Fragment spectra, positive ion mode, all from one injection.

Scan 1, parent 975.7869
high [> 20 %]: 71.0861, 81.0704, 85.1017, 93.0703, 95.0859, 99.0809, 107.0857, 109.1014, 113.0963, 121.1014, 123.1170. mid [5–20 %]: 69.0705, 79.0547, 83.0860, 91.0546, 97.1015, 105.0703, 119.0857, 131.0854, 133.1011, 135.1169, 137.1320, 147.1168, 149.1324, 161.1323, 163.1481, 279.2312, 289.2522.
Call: Fragments with one fitting formula: 109.1014 C8H13+, 95.0859 C7H11+, 81.0704 C6H9+. RT 610 s.

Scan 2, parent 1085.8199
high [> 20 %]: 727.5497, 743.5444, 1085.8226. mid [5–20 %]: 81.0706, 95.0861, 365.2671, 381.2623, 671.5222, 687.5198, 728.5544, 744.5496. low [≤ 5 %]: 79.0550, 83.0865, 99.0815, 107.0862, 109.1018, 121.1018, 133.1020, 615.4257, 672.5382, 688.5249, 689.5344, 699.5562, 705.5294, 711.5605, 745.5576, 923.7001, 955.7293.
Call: Fragments with one fitting formula: 109.1018 C8H13+, 95.0861 C7H11+, 81.0706 C6H9+. RT 608 s.

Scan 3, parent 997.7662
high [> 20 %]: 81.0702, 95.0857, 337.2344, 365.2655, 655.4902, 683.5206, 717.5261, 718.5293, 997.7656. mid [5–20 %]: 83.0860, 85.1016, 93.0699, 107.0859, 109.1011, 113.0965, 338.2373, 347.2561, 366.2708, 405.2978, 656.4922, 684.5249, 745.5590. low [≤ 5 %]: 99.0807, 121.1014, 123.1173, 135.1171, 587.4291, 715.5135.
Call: Fragments with one fitting formula: 109.1011 C8H13+, 95.0857 C7H11+, 81.0702 C6H9+. RT 606 s.

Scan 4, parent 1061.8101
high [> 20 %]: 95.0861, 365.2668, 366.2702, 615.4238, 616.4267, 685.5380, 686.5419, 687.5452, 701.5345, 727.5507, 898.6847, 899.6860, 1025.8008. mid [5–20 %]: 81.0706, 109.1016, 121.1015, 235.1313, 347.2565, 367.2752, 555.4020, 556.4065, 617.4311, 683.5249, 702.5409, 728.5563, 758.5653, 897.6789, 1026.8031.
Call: Fragments with one fitting formula: 109.1016 C8H13+, 95.0861 C7H11+, 81.0706 C6H9+. RT 608 s.

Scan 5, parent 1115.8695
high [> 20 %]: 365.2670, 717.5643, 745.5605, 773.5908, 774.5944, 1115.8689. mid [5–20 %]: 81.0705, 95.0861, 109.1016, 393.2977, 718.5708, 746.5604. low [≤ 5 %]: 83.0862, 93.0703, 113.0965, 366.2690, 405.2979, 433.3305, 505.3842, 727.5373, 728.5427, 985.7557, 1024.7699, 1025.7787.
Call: Fragments with one fitting formula: 109.1016 C8H13+, 95.0861 C7H11+, 81.0705 C6H9+. RT 609 s.

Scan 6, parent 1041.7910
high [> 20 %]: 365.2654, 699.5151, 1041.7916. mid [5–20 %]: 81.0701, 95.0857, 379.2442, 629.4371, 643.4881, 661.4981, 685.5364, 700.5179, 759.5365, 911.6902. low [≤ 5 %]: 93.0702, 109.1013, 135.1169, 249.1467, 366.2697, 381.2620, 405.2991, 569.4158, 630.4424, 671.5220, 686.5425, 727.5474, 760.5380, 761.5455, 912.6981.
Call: Fragments with one fitting formula: 95.0857 C7H11+, 81.0701 C6H9+. RT 606 s.

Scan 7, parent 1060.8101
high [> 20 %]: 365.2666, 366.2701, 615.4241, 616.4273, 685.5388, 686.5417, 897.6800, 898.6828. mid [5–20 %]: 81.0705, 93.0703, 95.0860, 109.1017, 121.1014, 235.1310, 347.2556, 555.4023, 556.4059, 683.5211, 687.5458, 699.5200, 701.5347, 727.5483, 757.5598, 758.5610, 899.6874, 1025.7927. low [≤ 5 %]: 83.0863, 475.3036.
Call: Fragments with one fitting formula: 109.1017 C8H13+, 95.0860 C7H11+, 81.0705 C6H9+. RT 608 s.

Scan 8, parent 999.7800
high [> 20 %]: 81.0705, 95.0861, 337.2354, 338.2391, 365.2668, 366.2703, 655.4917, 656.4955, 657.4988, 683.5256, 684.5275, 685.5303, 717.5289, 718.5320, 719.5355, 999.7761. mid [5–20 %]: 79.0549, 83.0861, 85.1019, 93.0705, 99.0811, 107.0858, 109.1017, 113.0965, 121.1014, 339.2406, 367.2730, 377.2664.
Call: Fragments with one fitting formula: 109.1017 C8H13+, 95.0861 C7H11+, 81.0705 C6H9+. RT 608 s.

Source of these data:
Source: Euphorbiaceae
Acquired on: Q-Exactive Plus
Preparation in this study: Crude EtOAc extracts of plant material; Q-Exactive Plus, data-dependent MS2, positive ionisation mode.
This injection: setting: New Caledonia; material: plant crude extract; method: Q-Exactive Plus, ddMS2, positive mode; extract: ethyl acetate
Project: New Caledonian Euphorbiaceae part1
Tags: euphorbiaceae, new-caledonia
Repository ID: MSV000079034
